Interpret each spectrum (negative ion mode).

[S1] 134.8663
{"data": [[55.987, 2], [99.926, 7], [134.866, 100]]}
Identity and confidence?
Reads as inorganic or metal-containing ion. The spectrum may be mixed. RT 4.5 min. CE 77.

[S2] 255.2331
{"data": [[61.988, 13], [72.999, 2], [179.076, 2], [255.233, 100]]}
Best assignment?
The ion is C16H31O2-. RT 4.5 min. CE 77.

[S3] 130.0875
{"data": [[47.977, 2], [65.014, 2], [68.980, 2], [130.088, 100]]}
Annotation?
The ion is C6H12NO2-. RT 4.6 min. CE 77.

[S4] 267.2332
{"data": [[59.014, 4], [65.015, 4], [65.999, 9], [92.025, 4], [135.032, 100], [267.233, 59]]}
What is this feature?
The ion is C17H31O2-. A better scan would help confirm this. Some main peaks are unassigned, so the spectrum may be mixed. The spectrum may be mixed. RT 4.6 min. CE 77.

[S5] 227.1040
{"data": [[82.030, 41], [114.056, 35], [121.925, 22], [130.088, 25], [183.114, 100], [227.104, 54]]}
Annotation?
Likely formula C10H16N2O4 ([M-H]-, ion C10H15N2O4-). The spectrum may be mixed. RT 4.6 min. CE 77.
Ranked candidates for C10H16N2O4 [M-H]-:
  Pyroglutamylvaline, CC(C)C(NC(=O)C1CCC(=O)N1)C(=O)O: 0.29
  something else: 0.71
Fragment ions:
  m/z 227.104 C10H15N2O4- precursor
  m/z 183.114 C9H15N2O2- (CO2 lost)
  m/z 130.088 C6H12NO2- (C4H3NO2 lost)
  m/z 114.056 C5H8NO2- (C5H7NO2 lost)
  m/z 82.030 C4H4NO- (C6H11NO3 lost)

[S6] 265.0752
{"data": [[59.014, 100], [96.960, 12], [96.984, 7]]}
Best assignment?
Best ion formula, uncertain: C10H17O6S-. RT 4.6 min. CE 77.
Fragment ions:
  m/z 96.960 HO4S- (C10H16O2 lost)
  m/z 59.014 C2H3O2-

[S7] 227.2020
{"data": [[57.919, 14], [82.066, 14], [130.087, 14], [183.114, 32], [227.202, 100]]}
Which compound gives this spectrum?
The ion is C14H27O2-. The spectrum may be mixed. RT 4.6 min. CE 77.

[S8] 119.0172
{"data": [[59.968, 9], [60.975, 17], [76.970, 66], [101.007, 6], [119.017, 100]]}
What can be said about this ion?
Best ion formula, uncertain: C4H7O2S-. RT 4.6 min. CE 77.
Fragment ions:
  m/z 119.017 C4H7O2S- precursor
  m/z 101.007 C4H5OS- (H2O lost)
  m/z 76.970 CHO2S- (C3H6 lost)
  m/z 60.975 CHOS- (C3H6O lost)

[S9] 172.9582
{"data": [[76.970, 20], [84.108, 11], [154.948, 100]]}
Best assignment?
Best ion formula, uncertain: C2H5O5S2-. A better scan would help confirm this. The spectrum may be mixed. RT 4.6 min. CE 77.
Fragment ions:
  m/z 154.948 C2H3O4S2- (H2O lost)
  m/z 76.970 CHO2S- (CH4O3S lost)

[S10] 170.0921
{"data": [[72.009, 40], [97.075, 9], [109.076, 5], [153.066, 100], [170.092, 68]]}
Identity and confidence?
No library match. No formula scored well. Neutral losses: NH3 to 153.066. RT 4.6 min. CE 77.

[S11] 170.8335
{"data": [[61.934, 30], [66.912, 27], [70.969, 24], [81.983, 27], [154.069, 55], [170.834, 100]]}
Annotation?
Reads as inorganic or metal-containing ion. The spectrum may be mixed. RT 4.6 min. CE 77.

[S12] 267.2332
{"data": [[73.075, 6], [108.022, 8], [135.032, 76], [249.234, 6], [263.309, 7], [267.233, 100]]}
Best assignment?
Best ion formula, uncertain: C17H31O2-. RT 4.6 min. CE 77.

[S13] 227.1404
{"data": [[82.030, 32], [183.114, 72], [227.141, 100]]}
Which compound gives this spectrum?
Best ion formula, uncertain: C11H19N2O3-. The spectrum may be mixed. RT 4.6 min. CE 77.
Fragment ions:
  m/z 227.141 C11H19N2O3- precursor
  m/z 183.114 C9H15N2O2- (C2H4O lost)
  m/z 82.030 C4H4NO- (C7H15NO2 lost)

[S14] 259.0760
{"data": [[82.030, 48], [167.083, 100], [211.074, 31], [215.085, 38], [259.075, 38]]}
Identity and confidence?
Likely PyroGlu-Met, CSCCC(NC(=O)C1CCC(=O)N1)C(=O)O or a close isomer (C10H16N2O4S, [M-H]-). RT 4.6 min. CE 77.
Ranked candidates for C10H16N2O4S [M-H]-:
  PyroGlu-Met, CSCCC(NC(=O)C1CCC(=O)N1)C(=O)O: 0.71
  something else: 0.29
Fragment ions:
  m/z 259.075 C10H15N2O4S- precursor
  m/z 215.085 C9H15N2O2S- (CO2 lost)
  m/z 167.083 C8H11N2O2- (C2H4O2S lost)
  m/z 82.030 C4H4NO- (C6H11NO3S lost)

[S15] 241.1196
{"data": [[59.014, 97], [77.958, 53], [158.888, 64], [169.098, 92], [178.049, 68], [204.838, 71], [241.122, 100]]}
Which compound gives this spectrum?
Best ion formula, uncertain: C11H17N2O4-. The spectrum may be mixed. RT 4.6 min. CE 77.

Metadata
Organism or sample type: Escherichia coli
MS platform: Thermo Orbitrap Exploris 240
Preparation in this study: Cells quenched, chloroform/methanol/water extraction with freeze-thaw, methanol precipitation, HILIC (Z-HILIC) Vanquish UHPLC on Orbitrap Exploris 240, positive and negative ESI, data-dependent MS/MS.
Sample: dose: 4x MIC; material: bacterial cell pellet; strain: clinical isolate; time: 4 h
Dataset: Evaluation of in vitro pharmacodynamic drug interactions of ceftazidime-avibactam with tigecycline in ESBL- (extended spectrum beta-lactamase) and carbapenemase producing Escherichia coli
